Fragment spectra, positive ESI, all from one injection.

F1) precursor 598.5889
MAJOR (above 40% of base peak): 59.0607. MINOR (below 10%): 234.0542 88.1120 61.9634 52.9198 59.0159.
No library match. Formula candidates: C36H76N3O3+ (score 0.10, explains 78%). By mass alone: 59.0607 C2H7N2+.

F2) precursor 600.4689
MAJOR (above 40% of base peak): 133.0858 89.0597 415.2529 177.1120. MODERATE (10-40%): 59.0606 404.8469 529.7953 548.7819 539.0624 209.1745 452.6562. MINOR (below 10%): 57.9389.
Likely Polidocanol, CCCCCCCCCCCCOCCOCCOCCOCCOCCOCCOCCOCCOCCO or a close isomer (C30H62O10, [M+NH4]+). Likely class: Organooxygen compounds.
Candidates for C30H62O10 [M+NH4]+, with the chance of each: 0.70 Polidocanol, CCCCCCCCCCCCOCCOCCOCCOCCOCCOCCOCCOCCOCCO; 0.30 something else
Assigned peaks: 89.0597: C4H9O2+; 133.0858: C6H13O3+; 177.1120: C8H17O4+; 415.2529: C18H39O10+ loss of C12H27N

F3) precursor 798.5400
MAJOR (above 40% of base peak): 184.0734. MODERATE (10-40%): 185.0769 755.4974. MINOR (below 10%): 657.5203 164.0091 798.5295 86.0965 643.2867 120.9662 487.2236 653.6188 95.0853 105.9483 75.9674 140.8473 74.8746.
Ion formula probably C42H82KNO8P+. Likely class: Glycerophospholipids. This ion alone may not settle the call.
Assigned peaks: 755.4974: C40H77KO8P+ loss of C2H5N

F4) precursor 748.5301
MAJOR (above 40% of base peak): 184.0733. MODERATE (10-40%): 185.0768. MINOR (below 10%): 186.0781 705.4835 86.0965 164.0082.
Ion formula probably C43H75NO7P+. Likely class: Glycerophospholipids.
Assigned peaks: 184.0733: C5H15NO4P+

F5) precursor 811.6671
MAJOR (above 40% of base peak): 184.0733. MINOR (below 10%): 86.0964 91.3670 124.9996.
[M+H]+ of SM 42:3;O2, C47H91N2O6P.
Assigned peaks: 184.0733: C5H15NO4P+

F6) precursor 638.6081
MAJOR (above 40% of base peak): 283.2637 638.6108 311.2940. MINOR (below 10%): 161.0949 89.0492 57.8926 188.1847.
Ion formula probably C40H80NO4+.
Assigned peaks: 283.2637: C18H35O2+; 311.2940: C20H39O2+; 638.6108: C40H80NO4+ (precursor)

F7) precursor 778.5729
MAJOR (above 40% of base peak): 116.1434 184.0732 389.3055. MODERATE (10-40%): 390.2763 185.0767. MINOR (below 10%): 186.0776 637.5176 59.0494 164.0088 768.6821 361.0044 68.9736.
Ion formula probably C43H82NNaO7P+. This ion alone may not settle the call.
Assigned peaks: 59.0494: C3H7O+; 116.1434: C7H18N+; 164.0088: C2H8NNaO4P+; 389.3055: C25H41O3+

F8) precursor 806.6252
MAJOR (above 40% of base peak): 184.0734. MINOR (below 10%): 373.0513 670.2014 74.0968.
Tentatively the lipid PS O-38:0 (C44H88NO9P, [M+H]+).
Assigned peaks: 184.0734: C5H15NO4P+

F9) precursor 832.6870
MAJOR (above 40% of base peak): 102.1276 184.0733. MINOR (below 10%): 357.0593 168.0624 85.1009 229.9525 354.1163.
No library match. No confident formula. By mass alone: 102.1276 C6H16N+, 85.1009 C6H13+.

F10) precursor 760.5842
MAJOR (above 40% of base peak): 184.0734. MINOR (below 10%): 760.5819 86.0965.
C42H83NO8P+; most likely C42H82NO8P as [M+H]+. No structure assigned. This scan alone may not settle the call.
Assigned peaks: 184.0734: C5H15NO4P+; 760.5819: C42H83NO8P+ (precursor)

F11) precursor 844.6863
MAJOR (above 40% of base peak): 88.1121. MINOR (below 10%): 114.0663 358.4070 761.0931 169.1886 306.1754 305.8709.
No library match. No confident formula. By mass alone: 114.0663 C4H8N3O+, 88.1121 C5H14N+.

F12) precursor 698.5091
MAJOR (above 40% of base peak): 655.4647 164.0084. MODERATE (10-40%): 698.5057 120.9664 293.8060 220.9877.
C37H74NNaO7P+; most likely C37H74NO7P as [M+Na]+. No structure assigned. Likely class: Glycerophospholipids.
Assigned peaks: 164.0084: C2H8NNaO4P+; 655.4647: C35H69NaO7P+ loss of C2H5N; 698.5057: C37H74NNaO7P+ (precursor)

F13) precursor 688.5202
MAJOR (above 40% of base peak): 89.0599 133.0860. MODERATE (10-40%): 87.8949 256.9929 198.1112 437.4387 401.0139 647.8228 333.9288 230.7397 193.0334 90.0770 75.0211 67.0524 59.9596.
C34H74NO12+; most likely C34H70O12 as [M+NH4]+. No structure assigned.

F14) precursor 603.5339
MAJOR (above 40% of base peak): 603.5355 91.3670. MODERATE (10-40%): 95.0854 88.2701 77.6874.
Ion formula C39H71O4+; adduct and structure open. This scan alone may not settle the call. Some main peaks are unassigned, so the spectrum may be mixed.

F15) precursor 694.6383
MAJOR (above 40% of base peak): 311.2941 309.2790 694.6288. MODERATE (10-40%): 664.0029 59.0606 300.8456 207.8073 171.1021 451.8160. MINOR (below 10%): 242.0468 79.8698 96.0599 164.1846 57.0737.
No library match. No confident formula. By mass alone: 171.1021 C9H15O3+, 59.0606 C2H7N2+.

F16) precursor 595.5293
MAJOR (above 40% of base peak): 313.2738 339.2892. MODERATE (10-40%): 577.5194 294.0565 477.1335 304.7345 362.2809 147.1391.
Ion formula probably C37H71O5+.
Assigned peaks: 313.2738: C19H37O3+; 339.2892: C21H39O3+; 577.5194: C37H69O4+ loss of H2O

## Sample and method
Organism or sample type: Homo sapiens
Mass spectrometer: Thermo Q Exactive Orbitrap
Preparation in this study: Monophasic extraction from cell plates with butanol-methanol 1:1; reversed-phase Acquity CSH C18 (100 x 2.1 mm, 1.7 um) LC, Thermo Q Exactive Orbitrap, positive mode.
Material: prostate cancer cells
Genotype: THEM6 knockout 1 (CRISPR)
Extract: butanol-methanol 1:1
Strain: 22Rv1
This injection: condition: 22rv1_T6_KO1
Dataset: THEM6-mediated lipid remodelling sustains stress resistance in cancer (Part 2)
